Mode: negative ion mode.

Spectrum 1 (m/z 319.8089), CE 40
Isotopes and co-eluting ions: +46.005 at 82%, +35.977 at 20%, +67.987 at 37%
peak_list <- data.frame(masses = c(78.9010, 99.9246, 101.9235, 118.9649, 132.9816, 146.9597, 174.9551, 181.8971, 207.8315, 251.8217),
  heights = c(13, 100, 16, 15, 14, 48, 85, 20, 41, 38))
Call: Reads as inorganic or metal-containing ion. It comes off at 94 s.

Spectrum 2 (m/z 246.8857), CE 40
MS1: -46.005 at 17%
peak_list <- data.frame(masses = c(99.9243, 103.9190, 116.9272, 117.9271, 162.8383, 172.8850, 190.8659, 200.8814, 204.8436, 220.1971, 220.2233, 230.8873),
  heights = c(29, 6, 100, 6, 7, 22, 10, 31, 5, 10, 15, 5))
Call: Reads as inorganic or metal-containing ion. It comes off at 96 s.

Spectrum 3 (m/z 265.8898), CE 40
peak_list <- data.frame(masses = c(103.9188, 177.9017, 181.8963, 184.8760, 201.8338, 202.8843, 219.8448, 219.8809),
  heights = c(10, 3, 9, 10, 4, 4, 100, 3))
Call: Reads as inorganic or metal-containing ion. The spectrum may be mixed. It comes off at 94 s.

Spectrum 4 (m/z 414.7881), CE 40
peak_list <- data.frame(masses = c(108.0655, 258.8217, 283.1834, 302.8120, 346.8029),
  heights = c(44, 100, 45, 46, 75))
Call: Reads as inorganic or metal-containing ion. It comes off at 95 s.

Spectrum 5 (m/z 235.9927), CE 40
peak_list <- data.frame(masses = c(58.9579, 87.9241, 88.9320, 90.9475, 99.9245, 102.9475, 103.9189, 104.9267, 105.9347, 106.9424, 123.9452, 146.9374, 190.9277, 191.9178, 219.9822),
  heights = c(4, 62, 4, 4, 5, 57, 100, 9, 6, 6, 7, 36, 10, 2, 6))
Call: Reads as inorganic or metal-containing ion. The spectrum may be mixed. It comes off at 94 s.

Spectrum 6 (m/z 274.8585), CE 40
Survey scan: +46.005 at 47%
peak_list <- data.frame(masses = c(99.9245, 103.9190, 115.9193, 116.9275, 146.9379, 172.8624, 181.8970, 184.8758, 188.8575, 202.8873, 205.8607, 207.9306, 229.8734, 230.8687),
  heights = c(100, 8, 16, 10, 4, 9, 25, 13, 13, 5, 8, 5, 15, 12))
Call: Reads as inorganic or metal-containing ion. It comes off at 94 s.

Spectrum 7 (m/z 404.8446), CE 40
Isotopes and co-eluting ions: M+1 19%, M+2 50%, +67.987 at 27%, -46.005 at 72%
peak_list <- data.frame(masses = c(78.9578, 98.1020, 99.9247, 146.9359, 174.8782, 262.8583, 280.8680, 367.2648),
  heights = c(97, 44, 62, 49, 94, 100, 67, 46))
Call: Reads as inorganic or metal-containing ion. It comes off at 93 s.

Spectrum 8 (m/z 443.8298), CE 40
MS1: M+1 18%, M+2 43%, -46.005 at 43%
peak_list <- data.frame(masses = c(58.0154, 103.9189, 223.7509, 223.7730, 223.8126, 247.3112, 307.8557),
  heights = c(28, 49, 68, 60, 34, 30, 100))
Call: Reads as inorganic or metal-containing ion. It comes off at 95 s.

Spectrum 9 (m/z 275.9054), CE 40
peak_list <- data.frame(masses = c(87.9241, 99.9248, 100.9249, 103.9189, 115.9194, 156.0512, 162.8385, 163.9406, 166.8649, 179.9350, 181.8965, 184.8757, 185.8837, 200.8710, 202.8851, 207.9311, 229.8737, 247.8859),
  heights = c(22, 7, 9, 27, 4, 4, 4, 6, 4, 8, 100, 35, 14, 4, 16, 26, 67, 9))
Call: Reads as inorganic or metal-containing ion. The spectrum may be mixed. It comes off at 96 s.

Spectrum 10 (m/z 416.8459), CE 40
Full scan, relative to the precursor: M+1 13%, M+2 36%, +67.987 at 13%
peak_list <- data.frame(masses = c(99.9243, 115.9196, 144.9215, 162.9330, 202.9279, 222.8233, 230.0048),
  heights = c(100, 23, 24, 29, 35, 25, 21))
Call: Reads as inorganic or metal-containing ion. It comes off at 94 s.

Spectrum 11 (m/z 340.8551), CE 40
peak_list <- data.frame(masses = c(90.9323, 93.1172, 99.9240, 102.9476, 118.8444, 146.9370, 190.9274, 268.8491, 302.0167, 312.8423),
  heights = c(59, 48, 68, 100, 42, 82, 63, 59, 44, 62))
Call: Reads as inorganic or metal-containing ion. The spectrum may be mixed. It comes off at 95 s.

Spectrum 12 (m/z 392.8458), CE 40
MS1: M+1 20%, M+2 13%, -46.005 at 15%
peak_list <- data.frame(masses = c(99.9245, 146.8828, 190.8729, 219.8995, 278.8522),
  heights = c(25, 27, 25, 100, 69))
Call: Reads as inorganic or metal-containing ion. It comes off at 95 s.

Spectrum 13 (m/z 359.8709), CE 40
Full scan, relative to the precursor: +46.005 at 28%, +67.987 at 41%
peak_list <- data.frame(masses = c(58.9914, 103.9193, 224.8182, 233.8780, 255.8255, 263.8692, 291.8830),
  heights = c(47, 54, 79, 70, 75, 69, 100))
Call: Reads as inorganic or metal-containing ion. It comes off at 95 s.

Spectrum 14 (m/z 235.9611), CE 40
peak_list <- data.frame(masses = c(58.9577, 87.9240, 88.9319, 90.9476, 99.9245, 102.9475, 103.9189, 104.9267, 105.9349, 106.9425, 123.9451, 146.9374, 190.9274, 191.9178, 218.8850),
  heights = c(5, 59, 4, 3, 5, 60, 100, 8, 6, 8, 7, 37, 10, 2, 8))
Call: Reads as inorganic or metal-containing ion. The spectrum may be mixed. It comes off at 95 s.

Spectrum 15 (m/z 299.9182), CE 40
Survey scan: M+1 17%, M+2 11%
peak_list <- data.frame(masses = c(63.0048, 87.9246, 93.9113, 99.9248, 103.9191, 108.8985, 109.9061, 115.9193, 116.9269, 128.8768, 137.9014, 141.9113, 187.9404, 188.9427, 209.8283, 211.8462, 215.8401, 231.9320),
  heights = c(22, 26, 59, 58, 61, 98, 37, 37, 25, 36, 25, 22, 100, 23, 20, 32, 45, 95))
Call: Reads as inorganic or metal-containing ion. It comes off at 94 s.

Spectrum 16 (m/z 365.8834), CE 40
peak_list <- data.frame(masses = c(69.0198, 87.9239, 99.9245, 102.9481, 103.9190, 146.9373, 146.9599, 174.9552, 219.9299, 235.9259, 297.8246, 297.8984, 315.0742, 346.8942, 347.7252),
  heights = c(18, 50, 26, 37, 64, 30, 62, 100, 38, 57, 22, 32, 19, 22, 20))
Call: Reads as inorganic or metal-containing ion. The spectrum may be mixed. It comes off at 94 s.

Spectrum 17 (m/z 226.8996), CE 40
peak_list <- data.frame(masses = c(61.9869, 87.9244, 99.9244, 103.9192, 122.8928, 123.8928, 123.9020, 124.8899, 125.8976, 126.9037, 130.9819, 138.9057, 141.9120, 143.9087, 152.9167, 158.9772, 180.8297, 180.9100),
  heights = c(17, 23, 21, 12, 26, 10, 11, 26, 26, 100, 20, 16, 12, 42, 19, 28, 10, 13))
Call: Reads as inorganic or metal-containing ion. The spectrum may be mixed. It comes off at 93 s.

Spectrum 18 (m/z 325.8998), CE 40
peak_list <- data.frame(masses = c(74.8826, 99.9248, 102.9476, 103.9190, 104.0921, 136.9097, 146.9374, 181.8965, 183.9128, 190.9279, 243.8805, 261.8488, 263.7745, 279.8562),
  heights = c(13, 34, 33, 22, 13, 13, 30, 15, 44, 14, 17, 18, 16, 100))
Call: Reads as inorganic or metal-containing ion. The spectrum may be mixed. It comes off at 95 s.

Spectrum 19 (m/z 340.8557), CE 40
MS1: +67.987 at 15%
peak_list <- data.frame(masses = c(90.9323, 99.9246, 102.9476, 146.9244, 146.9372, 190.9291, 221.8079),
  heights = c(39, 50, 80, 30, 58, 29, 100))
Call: Reads as inorganic or metal-containing ion. It comes off at 93 s.

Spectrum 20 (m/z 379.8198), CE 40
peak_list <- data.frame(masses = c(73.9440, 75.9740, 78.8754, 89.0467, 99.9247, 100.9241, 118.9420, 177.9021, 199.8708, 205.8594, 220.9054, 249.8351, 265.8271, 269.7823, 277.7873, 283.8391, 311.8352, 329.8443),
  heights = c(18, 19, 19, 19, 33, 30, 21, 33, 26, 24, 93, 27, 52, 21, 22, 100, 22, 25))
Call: Reads as inorganic or metal-containing ion. The spectrum may be mixed. It comes off at 94 s.

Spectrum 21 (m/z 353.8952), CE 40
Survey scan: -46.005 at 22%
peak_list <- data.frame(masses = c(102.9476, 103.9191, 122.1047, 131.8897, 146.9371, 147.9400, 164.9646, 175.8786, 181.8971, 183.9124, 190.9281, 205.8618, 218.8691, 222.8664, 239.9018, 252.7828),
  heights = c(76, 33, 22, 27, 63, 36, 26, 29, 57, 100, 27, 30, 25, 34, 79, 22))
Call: Reads as inorganic or metal-containing ion. It comes off at 94 s.

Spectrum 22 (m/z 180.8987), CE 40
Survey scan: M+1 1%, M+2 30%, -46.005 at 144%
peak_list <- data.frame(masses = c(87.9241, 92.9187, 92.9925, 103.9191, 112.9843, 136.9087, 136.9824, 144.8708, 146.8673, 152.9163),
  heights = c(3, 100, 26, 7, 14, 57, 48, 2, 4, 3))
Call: Reads as inorganic or metal-containing ion. It comes off at 95 s.

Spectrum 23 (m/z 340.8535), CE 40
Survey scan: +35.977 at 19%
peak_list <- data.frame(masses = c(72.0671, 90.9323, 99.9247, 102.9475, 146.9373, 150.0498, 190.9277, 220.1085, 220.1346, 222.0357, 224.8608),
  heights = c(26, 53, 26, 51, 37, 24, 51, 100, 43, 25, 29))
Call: Reads as inorganic or metal-containing ion. A better scan would help confirm this. It comes off at 96 s.

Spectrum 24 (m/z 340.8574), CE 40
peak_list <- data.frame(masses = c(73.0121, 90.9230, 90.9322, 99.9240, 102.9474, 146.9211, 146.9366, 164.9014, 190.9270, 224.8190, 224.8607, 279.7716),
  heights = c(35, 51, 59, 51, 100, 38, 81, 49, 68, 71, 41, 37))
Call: Reads as inorganic or metal-containing ion. It comes off at 95 s.

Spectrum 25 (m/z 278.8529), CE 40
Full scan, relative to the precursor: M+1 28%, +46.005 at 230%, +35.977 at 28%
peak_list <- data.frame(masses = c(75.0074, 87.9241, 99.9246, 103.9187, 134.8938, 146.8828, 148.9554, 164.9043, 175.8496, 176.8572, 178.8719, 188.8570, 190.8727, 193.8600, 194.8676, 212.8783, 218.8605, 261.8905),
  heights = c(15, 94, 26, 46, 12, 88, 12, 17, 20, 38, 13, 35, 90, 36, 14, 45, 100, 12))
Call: Reads as inorganic or metal-containing ion. It comes off at 94 s.

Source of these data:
Source: Edwardsiella tarda
Instrument: Agilent 6470A
Strain: ATCC 15947
Time: 5 h
Material: Bacterial cells
Medium: M9 minimal medium
Treatment: exogenous L-arginine
Sample: sample source: Wild-type
Study: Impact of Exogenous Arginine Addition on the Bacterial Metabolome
